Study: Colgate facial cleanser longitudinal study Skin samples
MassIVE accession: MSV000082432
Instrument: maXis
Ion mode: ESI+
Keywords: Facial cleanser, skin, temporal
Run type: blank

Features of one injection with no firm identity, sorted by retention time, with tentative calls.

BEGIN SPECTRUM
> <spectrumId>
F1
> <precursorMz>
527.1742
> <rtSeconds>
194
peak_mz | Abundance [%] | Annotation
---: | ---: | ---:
343.101 | 20.9 | C15H19O9+
325.090 | 6.1 | C15H17O8+
199.059 | 10.8 | C9H11O5+
185.079 | 24.1 | C9H13O4+
182.053 | 9.6 | 
181.048 | 100.0 | C9H9O4+
END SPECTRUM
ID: [M+H]+ of C24H30O13; a weak lead is COc1cc(C(=O)OCC2OC(Oc3cc(OC)c(OC)c(OC)c3)C(O)C(O)C2O)cc(OC)c1O or something close to it. Likely class: Tannins.
Ranked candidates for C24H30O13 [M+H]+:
0.12 COc1cc(C(=O)OCC2OC(Oc3cc(OC)c(OC)c(OC)c3)C(O)C(O)C2O)cc(OC)c1O
0.04 COc1cc(OC)c(OC2OC(COC(=O)c3cc(OC)c(O)c(OC)c3)C(O)C(O)C2O)c(OC)c1 (in silico)
0.84 none of these

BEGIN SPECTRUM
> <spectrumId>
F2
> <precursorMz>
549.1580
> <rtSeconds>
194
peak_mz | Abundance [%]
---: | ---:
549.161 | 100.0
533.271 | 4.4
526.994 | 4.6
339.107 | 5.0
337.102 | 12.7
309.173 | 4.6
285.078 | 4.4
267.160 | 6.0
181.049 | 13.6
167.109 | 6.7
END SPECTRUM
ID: Ion formula probably C24H30NaO13+. A better scan would help confirm this.

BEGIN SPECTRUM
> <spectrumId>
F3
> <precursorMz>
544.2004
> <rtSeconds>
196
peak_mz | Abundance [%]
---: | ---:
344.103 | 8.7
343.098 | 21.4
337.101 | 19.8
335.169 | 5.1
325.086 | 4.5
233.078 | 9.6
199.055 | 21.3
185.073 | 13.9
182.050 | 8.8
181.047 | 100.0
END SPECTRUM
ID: The ion is C24H34NO13+. A better scan would help confirm this. Much of the strong signal is not assigned to this ion.

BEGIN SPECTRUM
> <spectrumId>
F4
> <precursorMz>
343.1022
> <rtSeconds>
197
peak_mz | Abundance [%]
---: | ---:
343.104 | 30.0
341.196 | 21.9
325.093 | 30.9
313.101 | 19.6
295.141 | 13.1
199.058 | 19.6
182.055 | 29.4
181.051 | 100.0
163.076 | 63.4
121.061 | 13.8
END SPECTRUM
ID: Ion formula probably C15H19O9+. May be an in-source fragment.

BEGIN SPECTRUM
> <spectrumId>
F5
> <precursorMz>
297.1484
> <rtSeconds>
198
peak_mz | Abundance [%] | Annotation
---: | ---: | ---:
297.148 | 84.0 | C19H21O3+ (precursor)
280.139 | 12.7 | 
279.137 | 100.0 | C19H19O2+
251.106 | 11.2 | C17H15O2+
237.087 | 15.1 | 
223.071 | 13.7 | 
211.073 | 25.9 | C14H11O2+
199.078 | 12.2 | 
177.087 | 13.0 | 
133.062 | 14.6 | 
END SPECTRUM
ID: C19H21O3+; most likely C19H20O3 as [M+H]+. No structure assigned.
Ranked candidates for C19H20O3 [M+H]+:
0.06 CC1CC2=C(O1)C(=O)c1c(ccc3c1CCCC3(C)C)C2=O
0.05 Cryptotanshinone, CC1COC2=C1C(=O)C(=O)c1c2ccc2c1CCCC2(C)C
0.04 CC1CC2=C(O1)c1ccc3c(c1C(=O)C2=O)CCCC3(C)C
0.85 none of these

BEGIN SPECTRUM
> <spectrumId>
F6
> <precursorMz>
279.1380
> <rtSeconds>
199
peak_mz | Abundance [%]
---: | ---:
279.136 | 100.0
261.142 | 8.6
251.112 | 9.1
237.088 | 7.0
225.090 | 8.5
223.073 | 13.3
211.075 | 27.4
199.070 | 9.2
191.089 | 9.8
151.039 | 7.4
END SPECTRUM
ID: Ion formula probably C19H19O2+.

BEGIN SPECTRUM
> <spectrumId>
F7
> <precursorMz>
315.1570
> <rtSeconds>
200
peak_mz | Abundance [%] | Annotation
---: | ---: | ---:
298.149 | 20.7 | 
297.150 | 64.2 | C19H21O3+
280.146 | 20.5 | 
279.138 | 94.7 | C19H19O2+
237.091 | 30.5 | C16H13O2+
212.079 | 26.2 | 
211.073 | 26.2 | C14H11O2+
182.076 | 16.0 | 
149.058 | 100.0 | C9H9O2+
107.047 | 22.2 | 
END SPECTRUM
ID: Ion formula probably C19H23O4+.

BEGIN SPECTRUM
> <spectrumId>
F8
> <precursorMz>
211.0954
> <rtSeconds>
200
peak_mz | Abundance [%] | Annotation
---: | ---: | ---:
211.096 | 15.5 | C11H15O4+ (precursor)
194.159 | 7.6 | 
193.158 | 5.3 | 
180.076 | 9.8 | 
151.111 | 8.3 | 
149.059 | 100.0 | C9H9O2+ (*CCOC(=O)c1ccccc1)
143.994 | 6.6 | 
109.105 | 5.6 | 
105.033 | 32.8 | C7H5O+ benzoyl
85.096 | 6.7 | 
END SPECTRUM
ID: Likely 2-(2-Hydroxyethoxy)ethyl benzoate, O=C(OCCOCCO)c1ccccc1 (C11H14O4, [M+H]+). Likely class: Benzene and substituted derivatives. A better scan would help confirm this.
Ranked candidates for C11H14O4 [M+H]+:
0.75 2-(2-Hydroxyethoxy)ethyl benzoate, O=C(OCCOCCO)c1ccccc1
0.25 none of these

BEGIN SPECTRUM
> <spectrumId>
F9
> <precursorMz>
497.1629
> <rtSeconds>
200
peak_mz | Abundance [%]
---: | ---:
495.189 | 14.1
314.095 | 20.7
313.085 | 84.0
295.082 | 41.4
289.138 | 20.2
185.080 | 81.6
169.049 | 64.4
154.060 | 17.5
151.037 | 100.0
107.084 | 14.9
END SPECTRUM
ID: C23H29O12+; most likely C23H28O12 as [M+H]+. No structure assigned. Much of the strong signal is not assigned to this ion.

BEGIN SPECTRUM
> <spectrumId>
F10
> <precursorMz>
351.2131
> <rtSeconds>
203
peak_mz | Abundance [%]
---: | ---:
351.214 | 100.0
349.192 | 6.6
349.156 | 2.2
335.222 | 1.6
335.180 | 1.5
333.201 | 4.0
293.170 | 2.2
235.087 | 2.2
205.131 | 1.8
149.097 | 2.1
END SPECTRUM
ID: Ion formula probably C20H31O5+. A better scan would help confirm this.

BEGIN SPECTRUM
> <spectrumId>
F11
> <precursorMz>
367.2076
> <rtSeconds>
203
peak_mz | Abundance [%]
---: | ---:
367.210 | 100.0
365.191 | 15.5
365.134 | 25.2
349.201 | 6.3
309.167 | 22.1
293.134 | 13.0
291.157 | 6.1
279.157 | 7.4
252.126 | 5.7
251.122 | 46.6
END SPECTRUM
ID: Ion formula probably C18H32NaO6+. A better scan would help confirm this.

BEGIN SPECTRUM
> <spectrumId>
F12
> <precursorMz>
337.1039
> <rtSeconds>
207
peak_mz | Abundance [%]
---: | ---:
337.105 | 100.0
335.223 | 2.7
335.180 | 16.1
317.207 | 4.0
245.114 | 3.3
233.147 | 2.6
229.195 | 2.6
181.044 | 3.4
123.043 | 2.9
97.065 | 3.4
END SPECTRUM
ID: The ion is C18H18NaO5+. This ion alone may not settle the call.

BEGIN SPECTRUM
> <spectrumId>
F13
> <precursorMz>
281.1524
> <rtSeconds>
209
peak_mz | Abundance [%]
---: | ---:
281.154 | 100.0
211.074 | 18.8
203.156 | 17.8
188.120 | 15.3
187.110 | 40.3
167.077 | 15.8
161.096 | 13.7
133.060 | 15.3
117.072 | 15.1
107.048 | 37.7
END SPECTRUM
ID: C19H21O2+; most likely C19H20O2 as [M+H]+. No structure assigned. Much of the strong signal is not assigned to this ion.

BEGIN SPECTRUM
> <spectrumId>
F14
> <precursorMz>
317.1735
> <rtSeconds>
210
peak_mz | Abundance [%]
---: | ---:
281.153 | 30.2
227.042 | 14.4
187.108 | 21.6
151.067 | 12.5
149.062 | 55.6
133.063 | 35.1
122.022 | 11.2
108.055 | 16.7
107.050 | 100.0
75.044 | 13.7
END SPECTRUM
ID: C19H25O4+; most likely C19H24O4 as [M+H]+. No structure assigned. Much of the strong signal is not assigned to this ion.

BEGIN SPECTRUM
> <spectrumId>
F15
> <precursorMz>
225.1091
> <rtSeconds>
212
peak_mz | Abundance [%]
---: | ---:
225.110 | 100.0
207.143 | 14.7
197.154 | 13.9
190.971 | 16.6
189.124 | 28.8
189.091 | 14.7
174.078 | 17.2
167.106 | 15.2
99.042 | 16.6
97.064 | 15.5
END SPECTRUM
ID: Ion formula probably C10H18NaO4+. A better scan would help confirm this.

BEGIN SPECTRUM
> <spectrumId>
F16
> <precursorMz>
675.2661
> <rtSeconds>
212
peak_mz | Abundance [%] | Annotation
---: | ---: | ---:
337.101 | 14.2 | 
335.184 | 12.7 | C19H27O5+
331.156 | 15.7 | C19H23O5+
314.092 | 17.1 | 
313.090 | 100.0 | C14H17O8+
277.141 | 12.1 | C16H21O4+
217.088 | 11.3 | 
193.050 | 12.1 | C10H9O4+
181.048 | 29.6 | C9H9O4+
151.037 | 46.8 | 
END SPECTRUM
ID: Ion formula probably C34H43O14+.
Ranked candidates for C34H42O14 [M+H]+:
0.14 COc1cc(CC(CO)C(CO)Cc2ccc(OC3OC(COC(=O)c4ccc(O)c(OC)c4)C(O)C(O)C3O)c(OC)c2)ccc1O
0.86 none of these

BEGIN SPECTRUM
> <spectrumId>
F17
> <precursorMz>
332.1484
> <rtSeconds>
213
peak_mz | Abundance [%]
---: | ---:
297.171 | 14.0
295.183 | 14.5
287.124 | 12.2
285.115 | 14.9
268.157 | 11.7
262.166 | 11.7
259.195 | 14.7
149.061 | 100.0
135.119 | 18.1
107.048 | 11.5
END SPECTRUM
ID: Ion formula probably C18H22NO5+.

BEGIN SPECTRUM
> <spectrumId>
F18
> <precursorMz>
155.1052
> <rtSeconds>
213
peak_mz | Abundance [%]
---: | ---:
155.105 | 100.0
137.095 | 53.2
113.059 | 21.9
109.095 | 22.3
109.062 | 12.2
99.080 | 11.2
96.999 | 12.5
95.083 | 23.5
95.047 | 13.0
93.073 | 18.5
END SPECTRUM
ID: The ion is C9H15O2+. A better scan would help confirm this.

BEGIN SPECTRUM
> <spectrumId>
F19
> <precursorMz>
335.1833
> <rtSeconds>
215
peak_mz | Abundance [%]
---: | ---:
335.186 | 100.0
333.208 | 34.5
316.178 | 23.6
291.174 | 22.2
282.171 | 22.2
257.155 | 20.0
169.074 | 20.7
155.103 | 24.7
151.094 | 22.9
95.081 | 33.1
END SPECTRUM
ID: Ion formula probably C19H27O5+. A better scan would help confirm this. Much of the strong signal is not assigned to this ion.

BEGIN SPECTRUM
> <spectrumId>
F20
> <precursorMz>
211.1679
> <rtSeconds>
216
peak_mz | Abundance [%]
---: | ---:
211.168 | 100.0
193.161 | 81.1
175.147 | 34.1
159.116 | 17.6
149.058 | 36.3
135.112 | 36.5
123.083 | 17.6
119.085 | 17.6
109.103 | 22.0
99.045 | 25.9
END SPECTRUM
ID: The ion is C13H23O2+. A better scan would help confirm this. Much of the strong signal is not assigned to this ion.

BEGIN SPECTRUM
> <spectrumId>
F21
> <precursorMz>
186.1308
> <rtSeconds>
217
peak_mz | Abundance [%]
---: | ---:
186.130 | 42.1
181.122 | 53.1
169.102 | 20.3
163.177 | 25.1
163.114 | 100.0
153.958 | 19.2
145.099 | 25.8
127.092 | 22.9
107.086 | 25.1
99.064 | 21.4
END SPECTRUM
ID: No confident match or formula.

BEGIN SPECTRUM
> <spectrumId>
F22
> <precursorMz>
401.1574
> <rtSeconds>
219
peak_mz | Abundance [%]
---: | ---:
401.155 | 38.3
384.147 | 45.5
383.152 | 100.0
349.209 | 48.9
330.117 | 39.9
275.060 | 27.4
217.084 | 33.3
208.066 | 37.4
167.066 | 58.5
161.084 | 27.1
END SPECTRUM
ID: The ion is C22H25O7+. A better scan would help confirm this. Much of the strong signal is not assigned to this ion.

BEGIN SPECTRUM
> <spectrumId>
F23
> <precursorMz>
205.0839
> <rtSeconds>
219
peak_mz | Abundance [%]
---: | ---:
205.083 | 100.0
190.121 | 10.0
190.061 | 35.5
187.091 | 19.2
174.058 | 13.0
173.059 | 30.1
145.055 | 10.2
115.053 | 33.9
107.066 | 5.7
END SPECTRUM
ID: Ranked ion formulas (unconfirmed): C12H13O3+ (score 0.57, explains 51%). Assuming C12H13O3+: fragments: 173.059 C11H9O2+, 115.053 C9H7+.

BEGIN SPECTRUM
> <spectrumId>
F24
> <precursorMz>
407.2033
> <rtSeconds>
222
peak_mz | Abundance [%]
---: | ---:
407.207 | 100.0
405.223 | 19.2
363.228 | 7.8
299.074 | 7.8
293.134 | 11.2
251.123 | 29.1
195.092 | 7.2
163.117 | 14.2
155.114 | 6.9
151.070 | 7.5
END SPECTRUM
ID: Ion formula probably C22H31O7+. A better scan would help confirm this.

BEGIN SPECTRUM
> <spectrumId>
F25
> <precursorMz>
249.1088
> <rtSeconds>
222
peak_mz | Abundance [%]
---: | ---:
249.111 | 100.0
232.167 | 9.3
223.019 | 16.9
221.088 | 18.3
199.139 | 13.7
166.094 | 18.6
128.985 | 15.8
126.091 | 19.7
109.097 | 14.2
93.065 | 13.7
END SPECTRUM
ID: Ion formula probably C12H18NaO4+. A better scan would help confirm this.

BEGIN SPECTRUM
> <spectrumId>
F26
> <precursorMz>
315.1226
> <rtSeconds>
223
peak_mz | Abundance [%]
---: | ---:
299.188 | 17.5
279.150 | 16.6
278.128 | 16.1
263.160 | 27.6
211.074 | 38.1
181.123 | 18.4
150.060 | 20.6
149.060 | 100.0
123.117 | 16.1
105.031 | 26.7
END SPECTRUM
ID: C18H19O5+; most likely C18H18O5 as [M+H]+. No structure assigned. Much of the strong signal is not assigned to this ion.

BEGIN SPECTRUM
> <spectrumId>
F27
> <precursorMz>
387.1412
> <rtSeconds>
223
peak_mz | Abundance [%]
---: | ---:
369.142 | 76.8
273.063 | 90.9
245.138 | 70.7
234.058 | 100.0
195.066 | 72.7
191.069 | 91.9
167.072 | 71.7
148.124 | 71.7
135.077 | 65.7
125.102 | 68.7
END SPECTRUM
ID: Ion formula probably C21H23O7+. A better scan would help confirm this. Much of the strong signal is not assigned to this ion.

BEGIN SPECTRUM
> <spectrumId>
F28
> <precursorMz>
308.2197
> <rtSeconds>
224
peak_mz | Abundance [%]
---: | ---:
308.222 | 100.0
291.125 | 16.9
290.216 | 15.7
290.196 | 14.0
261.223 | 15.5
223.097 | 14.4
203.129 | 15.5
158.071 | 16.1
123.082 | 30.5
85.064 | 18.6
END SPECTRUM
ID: Ion formula probably C18H30NO3+. A better scan would help confirm this.

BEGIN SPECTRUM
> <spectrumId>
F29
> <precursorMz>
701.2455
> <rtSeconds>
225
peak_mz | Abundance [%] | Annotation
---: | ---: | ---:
489.127 | 4.1 | C20H25O14+
343.299 | 4.0 | 
343.098 | 27.4 | C22H15O4+
337.030 | 3.7 | 
325.093 | 10.1 | C15H17O8+
265.142 | 4.6 | C15H21O4+
224.050 | 4.3 | 
199.058 | 6.8 | 
182.054 | 11.3 | 
181.048 | 100.0 | C9H9O4+
END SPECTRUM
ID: C35H41O15+; most likely C35H40O15 as [M+H]+. No structure assigned.
Ranked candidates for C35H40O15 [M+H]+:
0.19 COc1cc(C2OCC3C(c4ccc(OC5OC(COC(=O)c6cc(OC)c(O)c(OC)c6)C(O)C(O)C5O)c(OC)c4)OCC23)ccc1O (in silico)
0.81 none of these

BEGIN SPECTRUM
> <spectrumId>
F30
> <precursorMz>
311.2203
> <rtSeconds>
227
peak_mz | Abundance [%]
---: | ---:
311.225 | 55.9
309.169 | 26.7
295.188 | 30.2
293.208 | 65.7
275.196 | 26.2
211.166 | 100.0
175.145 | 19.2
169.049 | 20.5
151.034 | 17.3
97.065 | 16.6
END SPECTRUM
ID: Neutral losses: H2O to 293.208.

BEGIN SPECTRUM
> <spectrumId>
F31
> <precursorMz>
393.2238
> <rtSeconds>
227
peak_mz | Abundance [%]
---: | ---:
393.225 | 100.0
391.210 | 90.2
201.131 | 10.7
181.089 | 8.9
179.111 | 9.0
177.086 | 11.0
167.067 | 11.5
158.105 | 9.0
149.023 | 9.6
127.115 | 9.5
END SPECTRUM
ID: Ion formula probably C20H34NaO6+. A better scan would help confirm this.

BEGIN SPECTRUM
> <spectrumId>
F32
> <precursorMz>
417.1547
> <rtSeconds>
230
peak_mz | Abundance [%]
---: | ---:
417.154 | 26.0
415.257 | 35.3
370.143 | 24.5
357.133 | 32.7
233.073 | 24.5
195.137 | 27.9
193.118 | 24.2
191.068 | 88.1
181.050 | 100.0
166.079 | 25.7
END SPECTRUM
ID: Neutral losses: C2H4O2 to 357.133.

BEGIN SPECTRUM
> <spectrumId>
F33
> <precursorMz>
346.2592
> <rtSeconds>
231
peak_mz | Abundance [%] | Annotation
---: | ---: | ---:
346.254 | 16.2 | C18H36NO5+ (precursor)
311.219 | 100.0 | C18H31O4+
293.220 | 19.0 | 
254.171 | 15.1 | 
248.092 | 12.0 | 
217.162 | 10.3 | 
177.085 | 11.3 | 
164.077 | 11.3 | 
125.101 | 12.5 | 
108.086 | 11.5 | 
END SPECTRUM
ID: Ion formula probably C18H36NO5+. A better scan would help confirm this.

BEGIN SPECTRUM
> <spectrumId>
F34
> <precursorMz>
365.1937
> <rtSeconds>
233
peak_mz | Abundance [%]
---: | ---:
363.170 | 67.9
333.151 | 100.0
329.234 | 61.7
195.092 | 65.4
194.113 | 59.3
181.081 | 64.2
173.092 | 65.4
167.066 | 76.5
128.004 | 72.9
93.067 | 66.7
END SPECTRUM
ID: Ion formula probably C20H29O6+. A better scan would help confirm this.
